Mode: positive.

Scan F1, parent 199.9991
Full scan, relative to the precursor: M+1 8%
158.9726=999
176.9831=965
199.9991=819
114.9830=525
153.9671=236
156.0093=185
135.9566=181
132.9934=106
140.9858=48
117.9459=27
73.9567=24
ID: Reads as inorganic or metal-containing ion. tR 7.3 min. Energy setting: 30.

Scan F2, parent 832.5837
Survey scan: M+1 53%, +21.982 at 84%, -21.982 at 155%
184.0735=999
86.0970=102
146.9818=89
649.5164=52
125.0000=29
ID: Ion formula probably C46H84NNaO8P+. Likely class: Glycerophospholipids. Another ion of the same compound would help confirm this. tR 7.3 min. Energy setting: 30.
Fragment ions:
  86.0970: C5H12N+
  146.9818: C2H5NaO4P+

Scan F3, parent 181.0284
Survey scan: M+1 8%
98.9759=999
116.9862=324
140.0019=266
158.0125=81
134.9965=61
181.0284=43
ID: Probably not a sample metabolite as such: calcium adduct ion, CaC6H9N2O2+. tR 7.3 min. Energy setting: 30.

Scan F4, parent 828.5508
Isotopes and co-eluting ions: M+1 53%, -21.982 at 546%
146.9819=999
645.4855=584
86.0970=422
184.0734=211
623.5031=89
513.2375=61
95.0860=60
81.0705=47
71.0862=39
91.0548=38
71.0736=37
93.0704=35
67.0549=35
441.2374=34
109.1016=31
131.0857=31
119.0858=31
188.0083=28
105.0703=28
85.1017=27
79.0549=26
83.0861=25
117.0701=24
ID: C46H80NNaO8P+; most likely C46H80NO8P as [M+Na]+. No structure assigned. Likely class: Glycerophospholipids. tR 7.3 min. Energy setting: 30.
Fragment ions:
  81.0705: C6H9+
  86.0970: C5H12N+
  95.0860: C7H11+
  146.9819: C2H5NaO4P+
  645.4855: C34H71NaO7P+ (loss of C12H9NO)

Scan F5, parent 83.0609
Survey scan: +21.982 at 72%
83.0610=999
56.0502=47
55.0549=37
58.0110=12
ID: C4H7N2+; most likely C4H6N2 as [M+H]+. No structure assigned. tR 7.3 min. Energy setting: 30.

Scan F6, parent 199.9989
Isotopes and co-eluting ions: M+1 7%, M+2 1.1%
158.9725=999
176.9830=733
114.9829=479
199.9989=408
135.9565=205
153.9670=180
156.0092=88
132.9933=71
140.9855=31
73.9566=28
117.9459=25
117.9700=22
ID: Reads as inorganic or metal-containing ion. tR 7.3 min. Energy setting: 30.

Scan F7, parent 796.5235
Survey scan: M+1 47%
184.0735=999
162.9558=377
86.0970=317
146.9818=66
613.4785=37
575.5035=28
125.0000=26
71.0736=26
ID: Probably PC 34:2, C42H80NO8P, as [M+K]+. Another ion of the same compound would help confirm this. tR 7.3 min. Energy setting: 30.
Fragment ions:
  86.0970: C5H12N+
  162.9558: C2H5KO4P+

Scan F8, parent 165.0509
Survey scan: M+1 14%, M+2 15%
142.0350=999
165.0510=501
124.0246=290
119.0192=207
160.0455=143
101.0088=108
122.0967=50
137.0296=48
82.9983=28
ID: Probably not a sample metabolite as such: magnesium adduct ion, MgC6H9N2O2+. tR 7.3 min. Energy setting: 30.

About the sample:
Species: Mus musculus
Acquired on: Thermo Q Exactive HF-X Orbitrap
Material: Liver
Extract: acetonitrile/methanol/water 4/4/2
Treatment: fed (control)
Genotype: wild type
Method: HILIC positive mode
This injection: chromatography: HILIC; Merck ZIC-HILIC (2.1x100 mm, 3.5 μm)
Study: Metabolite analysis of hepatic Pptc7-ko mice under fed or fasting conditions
